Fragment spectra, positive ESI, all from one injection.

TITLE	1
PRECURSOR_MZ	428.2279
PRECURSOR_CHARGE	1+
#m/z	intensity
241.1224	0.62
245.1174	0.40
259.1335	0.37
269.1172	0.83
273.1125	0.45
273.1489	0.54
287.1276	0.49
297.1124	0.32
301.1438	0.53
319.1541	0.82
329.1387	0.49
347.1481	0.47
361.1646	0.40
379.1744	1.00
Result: Likely formula C21H30O8 ([M+NH4]+, ion C21H34NO8+). Confidence 0.96. Observed at 9.5 min.
Fragment ions: 361.1646: C20H25O6+ loss of CH9NO2; 329.1387: C19H21O5+ loss of C2H13NO3; 319.1541: C18H23O5+ loss of C3H11NO3; 301.1438: C18H21O4+ loss of C3H13NO4; 297.1124: C18H17O4+ loss of C3H17NO4

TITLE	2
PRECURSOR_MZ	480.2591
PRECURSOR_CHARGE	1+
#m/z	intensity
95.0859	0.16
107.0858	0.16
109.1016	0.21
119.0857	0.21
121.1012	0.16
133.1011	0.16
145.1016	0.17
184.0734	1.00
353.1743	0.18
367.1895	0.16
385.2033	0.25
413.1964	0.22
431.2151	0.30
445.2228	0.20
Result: Mass differences fit H2O + NH3 to 445.2228. Low-mass fragments fit 145.1016 C11H13+, 133.1011 C10H13+, 121.1012 C9H13+, 119.0857 C9H11+, 109.1016 C8H13+, 107.0858 C8H11+, 95.0859 C7H11+. No confident formula. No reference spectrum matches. Observed at 9.5 min.

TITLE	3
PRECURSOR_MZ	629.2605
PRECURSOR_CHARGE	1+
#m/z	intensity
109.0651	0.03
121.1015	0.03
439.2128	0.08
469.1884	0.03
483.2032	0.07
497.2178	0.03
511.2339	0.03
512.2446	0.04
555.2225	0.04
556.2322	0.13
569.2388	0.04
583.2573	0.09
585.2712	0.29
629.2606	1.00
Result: Likely formula C34H36N4O8 ([M+H]+, ion C34H37N4O8+). Confidence 0.80. Observed at 9.5 min.
Fragment ions: 629.2606: C34H37N4O8+ precursor; 585.2712: C33H37N4O6+ loss of CO2; 583.2573: C33H35N4O6+ loss of CH2O2; 556.2322: C31H32N4O6+•; 512.2446: C32H34NO5+ loss of C2H3N3O3; 497.2178: C28H33O8+ loss of C6H4N4; 121.1015: C9H13+; 109.0651: C7H9O+

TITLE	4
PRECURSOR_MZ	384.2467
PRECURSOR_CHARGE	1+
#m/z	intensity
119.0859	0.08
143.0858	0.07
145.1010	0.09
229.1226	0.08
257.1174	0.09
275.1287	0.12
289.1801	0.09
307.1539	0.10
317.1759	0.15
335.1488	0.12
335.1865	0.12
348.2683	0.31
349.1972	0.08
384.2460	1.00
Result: Low-mass fragments fit 143.0858 C11H11+, 119.0859 C9H11+. No confident formula. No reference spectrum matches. Observed at 9.5 min.

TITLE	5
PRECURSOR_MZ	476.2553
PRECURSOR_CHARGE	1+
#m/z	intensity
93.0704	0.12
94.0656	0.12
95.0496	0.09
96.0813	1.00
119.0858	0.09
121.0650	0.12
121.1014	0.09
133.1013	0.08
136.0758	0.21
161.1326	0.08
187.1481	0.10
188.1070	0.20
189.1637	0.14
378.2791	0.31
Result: Mass differences fit H3PO4 to 378.2791. Low-mass fragments fit 161.1326 C12H17+, 136.0758 C8H10NO+, 133.1013 C10H13+, 121.1014 C9H13+, 121.0650 C8H9O+, 119.0858 C9H11+, 96.0813 C6H10N+, 95.0496 C6H7O+, 94.0656 C6H8N+, 93.0704 C7H9+. Commonly read as 136.0758 (tyrosine immonium), though other structures fit. Tentative formulas, best first: C26H39NO5P+ (score 0.22, explains 100%). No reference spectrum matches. Observed at 9.5 min.

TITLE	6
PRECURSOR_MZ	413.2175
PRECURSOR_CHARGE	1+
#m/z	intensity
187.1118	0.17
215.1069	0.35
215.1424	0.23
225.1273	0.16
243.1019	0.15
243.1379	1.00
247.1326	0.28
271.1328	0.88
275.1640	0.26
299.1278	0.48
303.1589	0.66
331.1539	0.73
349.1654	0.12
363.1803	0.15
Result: Ion formula probably C21H33O8+. Observed at 9.5 min.

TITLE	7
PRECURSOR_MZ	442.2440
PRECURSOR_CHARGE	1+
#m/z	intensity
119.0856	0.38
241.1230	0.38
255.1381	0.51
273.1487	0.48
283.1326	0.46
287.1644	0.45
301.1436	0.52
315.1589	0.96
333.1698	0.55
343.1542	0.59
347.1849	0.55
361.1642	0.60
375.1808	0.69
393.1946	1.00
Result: Likely formula C22H32O8 ([M+NH4]+, ion C22H36NO8+). Observed at 9.5 min.

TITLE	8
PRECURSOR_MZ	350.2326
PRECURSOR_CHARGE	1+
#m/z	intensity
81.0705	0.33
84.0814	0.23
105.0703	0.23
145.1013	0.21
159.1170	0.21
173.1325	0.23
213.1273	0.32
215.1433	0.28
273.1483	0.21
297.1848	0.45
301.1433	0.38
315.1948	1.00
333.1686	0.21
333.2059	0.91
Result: Composition C20H32NO4+; not identified further. Confidence 1.00. Observed at 9.5 min.
Fragment ions: 297.1848: C20H25O2+ loss of 2 H2O + NH3; 215.1433: C15H19O+ loss of C5H13NO3; 173.1325: C13H17+ loss of C7H15NO4; 159.1170: C12H15+ loss of C8H17NO4; 145.1013: C11H13+; 105.0703: C8H9+; 81.0705: C6H9+

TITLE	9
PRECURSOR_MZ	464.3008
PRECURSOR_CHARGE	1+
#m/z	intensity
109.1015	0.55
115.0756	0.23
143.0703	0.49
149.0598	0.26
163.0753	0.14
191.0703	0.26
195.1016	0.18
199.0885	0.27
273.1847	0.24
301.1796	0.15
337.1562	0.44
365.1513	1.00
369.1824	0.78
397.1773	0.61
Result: Composition C26H42NO6+; not identified further. A better scan would help confirm this. Some main peaks are unassigned, so the spectrum may be mixed. Observed at 9.5 min.

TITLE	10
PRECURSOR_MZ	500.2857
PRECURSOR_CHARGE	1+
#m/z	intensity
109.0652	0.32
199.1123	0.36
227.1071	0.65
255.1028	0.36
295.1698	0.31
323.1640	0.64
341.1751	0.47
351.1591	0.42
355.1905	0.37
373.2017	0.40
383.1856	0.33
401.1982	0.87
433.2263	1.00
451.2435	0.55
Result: Ion formula probably C25H42NO9+. Confidence 0.56. Observed at 9.5 min.
Fragment ions: 401.1982: C23H29O6+ loss of C2H13NO3; 383.1856: C23H27O5+ loss of C2H15NO4; 373.2017: C22H29O5+ loss of C3H13NO4; 355.1905: C22H27O4+ loss of C3H15NO5; 255.1028: C16H15O3+; 227.1071: C15H15O2+; 199.1123: C14H15O+; 109.0652: C7H9O+

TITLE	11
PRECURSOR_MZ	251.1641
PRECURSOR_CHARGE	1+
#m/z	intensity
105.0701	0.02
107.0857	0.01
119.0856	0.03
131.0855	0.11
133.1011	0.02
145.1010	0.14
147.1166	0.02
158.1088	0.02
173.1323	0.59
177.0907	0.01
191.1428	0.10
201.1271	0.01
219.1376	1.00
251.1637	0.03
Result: Likely formula C15H22O3 ([M+H]+, ion C15H23O3+). Observed at 9.6 min.

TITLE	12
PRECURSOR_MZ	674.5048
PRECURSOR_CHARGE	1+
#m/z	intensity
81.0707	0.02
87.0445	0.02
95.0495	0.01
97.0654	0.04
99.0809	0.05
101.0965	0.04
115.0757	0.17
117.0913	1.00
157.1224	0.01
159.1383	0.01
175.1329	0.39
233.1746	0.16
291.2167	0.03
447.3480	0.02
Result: Likely PPG (11), CC(O)COC(C)COC(C)COC(C)COC(C)COC(C)COC(C)COC(C)COC(C)COC(C)COC(C)CO (C33H68O12, [M+NH4]+). Class: Organooxygen compounds. Confidence 0.71. Observed at 9.6 min.
Fragment ions: 233.1746: C12H25O4+; 175.1329: C9H19O3+; 117.0913: C6H13O2+; 115.0757: C6H11O2+; 101.0965: C6H13O+; 99.0809: C6H11O+
Candidates for C33H68O12 [M+NH4]+, with the chance of each: PPG (11), CC(O)COC(C)COC(C)COC(C)COC(C)COC(C)COC(C)COC(C)COC(C)COC(C)COC(C)CO: 71%; other: 29%

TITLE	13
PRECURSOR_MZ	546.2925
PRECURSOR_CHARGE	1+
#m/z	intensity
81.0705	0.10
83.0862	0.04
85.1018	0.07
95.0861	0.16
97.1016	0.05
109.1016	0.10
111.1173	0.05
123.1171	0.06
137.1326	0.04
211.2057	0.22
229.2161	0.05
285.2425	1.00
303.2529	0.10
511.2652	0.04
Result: A weak lead: SQMG 14:0, C23H44O11S, [M+NH4]+. Confidence 0.66. Observed at 9.6 min.
Fragment ions: 285.2425: C17H33O3+; 229.2161: C14H29O2+; 211.2057: C14H27O+; 123.1171: C9H15+; 111.1173: C8H15+; 109.1016: C8H13+; 97.1016: C7H13+; 95.0861: C7H11+; 85.1018: C6H13+; 81.0705: C6H9+

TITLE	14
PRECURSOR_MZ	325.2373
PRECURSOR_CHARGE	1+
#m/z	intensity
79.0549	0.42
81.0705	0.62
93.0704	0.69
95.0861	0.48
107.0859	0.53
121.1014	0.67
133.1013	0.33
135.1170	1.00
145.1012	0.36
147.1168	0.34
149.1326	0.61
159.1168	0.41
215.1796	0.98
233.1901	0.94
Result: Likely the lipid MG 16:3 (C19H32O4, [M+H]+). Confidence 0.87. Observed at 9.6 min.
Fragment ions: 233.1901: C16H25O+ loss of C3H8O3; 215.1796: C16H23+ loss of C3H10O4; 159.1168: C12H15+ loss of C7H18O4; 149.1326: C11H17+ loss of C8H16O4; 147.1168: C11H15+ loss of C8H18O4; 145.1012: C11H13+ loss of C8H20O4; 135.1170: C10H15+ loss of C9H18O4; 133.1013: C10H13+ loss of C9H20O4; 121.1014: C9H13+; 107.0859: C8H11+; 95.0861: C7H11+; 93.0704: C7H9+; 81.0705: C6H9+; 79.0549: C6H7+

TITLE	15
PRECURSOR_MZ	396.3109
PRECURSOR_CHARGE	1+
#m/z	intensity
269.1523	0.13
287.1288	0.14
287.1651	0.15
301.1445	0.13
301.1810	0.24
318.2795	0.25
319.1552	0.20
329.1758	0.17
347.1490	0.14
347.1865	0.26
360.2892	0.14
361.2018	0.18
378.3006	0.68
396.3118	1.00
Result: Composition C23H42NO4+; not identified further. Some main peaks are unassigned, so the spectrum may be mixed. Observed at 9.6 min.

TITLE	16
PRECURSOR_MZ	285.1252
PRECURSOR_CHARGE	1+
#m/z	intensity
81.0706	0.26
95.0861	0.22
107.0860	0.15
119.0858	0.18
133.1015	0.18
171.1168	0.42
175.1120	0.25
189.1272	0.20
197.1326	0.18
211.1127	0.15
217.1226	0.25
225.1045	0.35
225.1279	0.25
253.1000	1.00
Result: Ion formula probably C15H22ClO3+. Confidence 0.64. Observed at 9.6 min.
Fragment ions: 253.1000: C14H18ClO2+ loss of CH4O; 225.1045: C13H18ClO+ loss of C2H4O2; 217.1226: C14H17O2+ loss of CH5ClO; 197.1326: C15H17+ loss of H5ClO3; 189.1272: C13H17O+ loss of C2H5ClO2; 175.1120: C12H15O+ loss of C3H7ClO2; 171.1168: C13H15+ loss of C2H7ClO3; 133.1015: C10H13+ loss of C5H9ClO3; 119.0858: C9H11+ loss of C6H11ClO3; 107.0860: C8H11+ loss of C7H11ClO3; 95.0861: C7H11+ loss of C8H11ClO3; 81.0706: C6H9+

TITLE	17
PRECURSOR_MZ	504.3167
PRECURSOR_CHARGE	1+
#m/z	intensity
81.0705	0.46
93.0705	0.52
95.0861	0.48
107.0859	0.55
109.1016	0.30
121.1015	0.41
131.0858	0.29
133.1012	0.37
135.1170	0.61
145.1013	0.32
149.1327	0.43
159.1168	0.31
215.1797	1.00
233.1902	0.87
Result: Likely formula C25H42O9 ([M+NH4]+, ion C25H46NO9+). Confidence 0.90. Observed at 9.6 min.
Fragment ions: 233.1902: C16H25O+; 215.1797: C16H23+; 159.1168: C12H15+; 149.1327: C11H17+; 145.1013: C11H13+; 135.1170: C10H15+; 133.1012: C10H13+; 131.0858: C10H11+; 121.1015: C9H13+; 109.1016: C8H13+; 107.0859: C8H11+; 95.0861: C7H11+; 93.0705: C7H9+; 81.0705: C6H9+

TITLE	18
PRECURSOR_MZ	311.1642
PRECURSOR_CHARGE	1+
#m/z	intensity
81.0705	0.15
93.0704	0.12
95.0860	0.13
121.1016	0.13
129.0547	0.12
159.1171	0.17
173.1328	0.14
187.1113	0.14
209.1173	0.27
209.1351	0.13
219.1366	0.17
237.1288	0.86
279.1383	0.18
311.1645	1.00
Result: Ion formula probably C20H23O3+. Confidence 0.84. Observed at 9.7 min.
Fragment ions: 311.1645: C20H23O3+ precursor; 279.1383: C19H19O2+ loss of CH4O; 237.1288: C17H17O+ loss of C3H6O2; 209.1173: C12H17O3+ loss of C8H6; 173.1328: C13H17+ loss of C7H6O3; 159.1171: C12H15+ loss of C8H8O3; 129.0547: C6H9O3+ loss of C14H14; 121.1016: C9H13+ loss of C11H10O3; 95.0860: C7H11+; 93.0704: C7H9+; 81.0705: C6H9+

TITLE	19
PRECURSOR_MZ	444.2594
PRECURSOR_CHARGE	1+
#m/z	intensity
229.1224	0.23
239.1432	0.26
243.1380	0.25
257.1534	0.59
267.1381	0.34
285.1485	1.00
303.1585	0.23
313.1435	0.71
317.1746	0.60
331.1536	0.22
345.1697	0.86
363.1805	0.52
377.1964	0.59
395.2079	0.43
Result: Likely formula C22H34O8 ([M+NH4]+, ion C22H38NO8+). Confidence 0.99. Observed at 9.7 min.
Fragment ions: 395.2079: C21H31O7+ loss of CH7NO; 377.1964: C21H29O6+ loss of CH9NO2; 363.1805: C20H27O6+ loss of C2H11NO2; 345.1697: C20H25O5+ loss of C2H13NO3; 313.1435: C19H21O4+ loss of C3H17NO4; 243.1380: C16H19O2+; 239.1432: C17H19O+; 229.1224: C15H17O2+

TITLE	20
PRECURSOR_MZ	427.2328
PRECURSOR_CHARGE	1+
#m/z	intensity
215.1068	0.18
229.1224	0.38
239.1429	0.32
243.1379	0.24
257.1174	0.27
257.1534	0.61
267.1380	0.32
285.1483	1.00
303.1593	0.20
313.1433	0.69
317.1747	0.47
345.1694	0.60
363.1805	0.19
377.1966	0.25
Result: Ion formula probably C22H35O8+. Observed at 9.7 min.

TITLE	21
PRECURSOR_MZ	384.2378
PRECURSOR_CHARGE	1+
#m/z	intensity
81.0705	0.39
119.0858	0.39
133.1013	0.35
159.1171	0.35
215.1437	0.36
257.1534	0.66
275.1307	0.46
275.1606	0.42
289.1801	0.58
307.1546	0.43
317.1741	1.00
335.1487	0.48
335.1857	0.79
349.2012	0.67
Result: Likely formula C20H30O6 ([M+NH4]+, ion C20H34NO6+). Confidence 0.94. Observed at 9.7 min.
Fragment ions: 349.2012: C20H29O5+ loss of H2O + NH3; 335.1857: C19H27O5+ loss of CH7NO; 307.1546: C17H23O5+ loss of C3H11NO; 289.1801: C18H25O3+ loss of C2H9NO3; 159.1171: C12H15+; 133.1013: C10H13+; 119.0858: C9H11+; 81.0705: C6H9+

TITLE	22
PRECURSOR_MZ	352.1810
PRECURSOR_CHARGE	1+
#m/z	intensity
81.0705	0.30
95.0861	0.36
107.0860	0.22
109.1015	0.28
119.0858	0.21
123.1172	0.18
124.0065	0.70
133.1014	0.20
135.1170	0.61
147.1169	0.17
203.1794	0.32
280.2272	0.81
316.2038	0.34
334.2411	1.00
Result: Low-mass fragments fit 147.1169 C11H15+, 135.1170 C10H15+, 133.1014 C10H13+, 123.1172 C9H15+, 119.0858 C9H11+, 109.1015 C8H13+, 107.0860 C8H11+, 95.0861 C7H11+, 81.0705 C6H9+. No confident formula. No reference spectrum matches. Observed at 9.7 min.

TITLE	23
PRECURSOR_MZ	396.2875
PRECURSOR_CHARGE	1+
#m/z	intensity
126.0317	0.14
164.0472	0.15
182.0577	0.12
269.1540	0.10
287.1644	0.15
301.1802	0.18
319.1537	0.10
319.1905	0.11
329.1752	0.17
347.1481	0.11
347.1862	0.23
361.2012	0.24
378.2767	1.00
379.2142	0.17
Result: Tentative formulas, best first: C19H43NO5P+ (score 0.62, explains 35%); C24H39NNaO2+ (score 0.17, explains 39%). The first would be C19H42NO5P as [M+H]+. If C19H43NO5P+: fragment formulas: 378.2767 C19H41NO4P+, 182.0577 C5H13NO4P+, 164.0472 C5H11NO3P+, 126.0317 C2H9NO3P+. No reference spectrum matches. Observed at 9.7 min.

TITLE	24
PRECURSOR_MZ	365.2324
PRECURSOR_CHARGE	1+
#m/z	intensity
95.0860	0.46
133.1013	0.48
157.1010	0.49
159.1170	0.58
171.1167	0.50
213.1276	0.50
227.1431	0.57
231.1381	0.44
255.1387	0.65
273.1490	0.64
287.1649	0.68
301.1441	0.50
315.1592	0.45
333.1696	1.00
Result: Likely formula C21H32O5 ([M+H]+, ion C21H33O5+). Confidence 0.80. Observed at 9.8 min.
Fragment ions: 287.1649: C18H23O3+ loss of C3H10O2; 231.1381: C15H19O2+ loss of C6H14O3; 171.1167: C13H15+ loss of C8H18O5; 159.1170: C12H15+; 157.1010: C12H13+; 133.1013: C10H13+; 95.0860: C7H11+

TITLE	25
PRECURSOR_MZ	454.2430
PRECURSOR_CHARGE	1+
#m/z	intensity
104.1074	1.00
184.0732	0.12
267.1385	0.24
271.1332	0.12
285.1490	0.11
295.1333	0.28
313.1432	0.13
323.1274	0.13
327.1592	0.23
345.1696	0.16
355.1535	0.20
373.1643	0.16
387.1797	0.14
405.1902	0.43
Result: Ion formula probably C23H36NO8+. Observed at 9.8 min.

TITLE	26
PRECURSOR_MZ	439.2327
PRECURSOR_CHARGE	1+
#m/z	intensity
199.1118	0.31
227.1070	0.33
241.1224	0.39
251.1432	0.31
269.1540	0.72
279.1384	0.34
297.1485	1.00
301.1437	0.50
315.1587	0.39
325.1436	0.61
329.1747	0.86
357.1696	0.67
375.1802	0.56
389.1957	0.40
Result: Likely formula C23H34O8 ([M+H]+, ion C23H35O8+). Confidence 0.89. Observed at 9.8 min.
Fragment ions: 389.1957: C22H29O6+ loss of CH6O2; 375.1802: C21H27O6+ loss of C2H8O2; 357.1696: C21H25O5+ loss of C2H10O3; 329.1747: C20H25O4+ loss of C3H10O4; 325.1436: C20H21O4+ loss of C3H14O4; 241.1224: C16H17O2+ loss of C7H18O6; 227.1070: C15H15O2+; 199.1118: C14H15O+

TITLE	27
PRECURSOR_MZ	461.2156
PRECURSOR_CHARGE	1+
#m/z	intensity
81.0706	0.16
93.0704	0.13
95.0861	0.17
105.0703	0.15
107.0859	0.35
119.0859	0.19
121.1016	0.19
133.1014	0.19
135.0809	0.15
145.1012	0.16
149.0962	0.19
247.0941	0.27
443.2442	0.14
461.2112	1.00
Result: Low-mass fragments fit 149.0962 C10H13O+, 145.1012 C11H13+, 135.0809 C9H11O+, 133.1014 C10H13+, 121.1016 C9H13+, 119.0859 C9H11+, 107.0859 C8H11+, 105.0703 C8H9+, 95.0861 C7H11+, 93.0704 C7H9+, 81.0706 C6H9+. Tentative formulas, best first: C19H34N4O7P+ (score 0.17, explains 91%). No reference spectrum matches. Observed at 9.8 min.

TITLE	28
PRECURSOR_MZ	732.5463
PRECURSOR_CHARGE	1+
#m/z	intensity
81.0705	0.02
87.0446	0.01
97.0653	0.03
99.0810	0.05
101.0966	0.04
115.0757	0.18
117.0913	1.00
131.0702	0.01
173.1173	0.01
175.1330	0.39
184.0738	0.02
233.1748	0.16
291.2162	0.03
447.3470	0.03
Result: Likely PPG (12), CC(O)COC(C)COC(C)COC(C)COC(C)COC(C)COC(C)COC(C)COC(C)COC(C)COC(C)COC(C)CO (C36H74O13, [M+NH4]+). Confidence 0.89. Observed at 9.8 min.
Fragment ions: 233.1748: C12H25O4+; 175.1330: C9H19O3+; 117.0913: C6H13O2+; 115.0757: C6H11O2+; 101.0966: C6H13O+; 99.0810: C6H11O+
Candidates for C36H74O13 [M+NH4]+, with the chance of each: PPG (12), CC(O)COC(C)COC(C)COC(C)COC(C)COC(C)COC(C)COC(C)COC(C)COC(C)COC(C)COC(C)CO: 89%; other: 11%

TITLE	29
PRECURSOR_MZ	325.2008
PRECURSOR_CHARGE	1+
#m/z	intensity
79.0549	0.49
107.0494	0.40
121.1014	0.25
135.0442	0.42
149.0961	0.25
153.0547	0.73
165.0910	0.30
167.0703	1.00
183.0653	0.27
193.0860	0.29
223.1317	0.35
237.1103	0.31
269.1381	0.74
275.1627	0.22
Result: Likely formula C18H28O5 ([M+H]+, ion C18H29O5+). Confidence 0.87. Observed at 9.8 min.
Fragment ions: 193.0860: C11H13O3+ loss of C7H16O2; 183.0653: C9H11O4+ loss of C9H18O; 167.0703: C9H11O3+ loss of C9H18O2; 165.0910: C10H13O2+ loss of C8H16O3; 153.0547: C8H9O3+ loss of C10H20O2; 149.0961: C10H13O+ loss of C8H16O4; 135.0442: C8H7O2+ loss of C10H22O3; 121.1014: C9H13+; 107.0494: C7H7O+; 79.0549: C6H7+

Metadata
Source given for the study: environmental samples
MS platform: Q Exactive
Preparation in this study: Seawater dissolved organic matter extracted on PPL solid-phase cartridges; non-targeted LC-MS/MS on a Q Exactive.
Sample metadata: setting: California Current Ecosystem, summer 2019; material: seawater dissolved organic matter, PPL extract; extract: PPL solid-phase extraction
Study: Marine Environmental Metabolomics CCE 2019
